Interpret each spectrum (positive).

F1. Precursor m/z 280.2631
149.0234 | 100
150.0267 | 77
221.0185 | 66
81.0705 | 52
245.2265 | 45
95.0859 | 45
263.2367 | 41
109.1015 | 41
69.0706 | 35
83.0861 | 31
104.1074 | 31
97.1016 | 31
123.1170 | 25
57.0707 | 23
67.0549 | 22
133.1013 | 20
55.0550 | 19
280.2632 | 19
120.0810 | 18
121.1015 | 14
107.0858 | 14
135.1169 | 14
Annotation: Tentative composition C18H34NO+. Observed at 3.0 min. CE 35.
Assigned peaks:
55.0550 = C4H7+
57.0707 = C4H9+
67.0549 = C5H7+
69.0706 = C5H9+
81.0705 = C6H9+
83.0861 = C6H11+
95.0859 = C7H11+
97.1016 = C7H13+
104.1074 = C5H14NO+
107.0858 = C8H11+
109.1015 = C8H13+
120.0810 = C8H10N+
121.1015 = C9H13+
123.1170 = C9H15+
133.1013 = C10H13+
135.1169 = C10H15+
245.2265 = C18H29+ (H2O + NH3 lost)
263.2367 = C18H31O+ (NH3 lost)
280.2632 = C18H34NO+ precursor

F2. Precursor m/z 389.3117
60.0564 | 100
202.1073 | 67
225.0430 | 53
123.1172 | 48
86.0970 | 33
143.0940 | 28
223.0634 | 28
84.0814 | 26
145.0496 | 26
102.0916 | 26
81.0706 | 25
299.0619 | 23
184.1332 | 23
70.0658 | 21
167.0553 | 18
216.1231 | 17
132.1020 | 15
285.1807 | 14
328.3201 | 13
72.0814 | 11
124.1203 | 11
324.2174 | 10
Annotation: Low-mass fragments fit 132.1020 C6H14NO2+, 123.1172 C9H15+, 102.0916 C5H12NO+, 86.0970 C5H12N+, 84.0814 C5H10N+, 81.0706 C6H9+, 72.0814 C4H10N+, 70.0658 C4H8N+. Commonly read as 86.0970 (leucine or isoleucine immonium), 84.0814 (lysine or pipecolate immonium), 70.0658 (proline immonium), though other structures fit. The spectrum may be mixed. Observed at 3.0 min. CE 35.

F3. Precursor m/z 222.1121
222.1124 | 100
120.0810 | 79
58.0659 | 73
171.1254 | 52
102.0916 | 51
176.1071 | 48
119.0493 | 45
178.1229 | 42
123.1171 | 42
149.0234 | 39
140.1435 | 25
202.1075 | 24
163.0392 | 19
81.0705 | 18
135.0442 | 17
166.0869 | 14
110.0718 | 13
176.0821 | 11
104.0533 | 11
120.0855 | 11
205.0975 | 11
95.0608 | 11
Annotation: C12H16NO3+; most likely C12H15NO3 as [M+H]+. No structure assigned. Observed at 3.0 min. CE 35.
Assigned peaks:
58.0659 = C3H8N+
81.0705 = C6H9+
102.0916 = C5H12NO+
119.0493 = C8H7O+
120.0810 = C8H10N+
123.1171 = C9H15+ (C3HNO3 lost)
135.0442 = C8H7O2+ (C4H9NO lost)
149.0234 = C8H5O3+ (C4H11N lost)
163.0392 = C9H7O3+ (C3H9N lost)
166.0869 = C9H12NO2+ (C3H4O lost)
176.1071 = C11H14NO+ (CH2O2 lost)
178.1229 = C11H16NO+ (CO2 lost)
222.1124 = C12H16NO3+ precursor

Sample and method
Sample origin: Bacteroides fragilis
Acquired on: Thermo Q-Exactive HF
Study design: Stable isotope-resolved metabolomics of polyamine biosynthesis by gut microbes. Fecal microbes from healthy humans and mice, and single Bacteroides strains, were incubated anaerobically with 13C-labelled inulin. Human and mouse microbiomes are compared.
Method: HILIC-HRMS
Time: 24 h
Material: microbial cells
Treatment: 13C-labelled inulin tracer
Strain: ATCC 25285
Project: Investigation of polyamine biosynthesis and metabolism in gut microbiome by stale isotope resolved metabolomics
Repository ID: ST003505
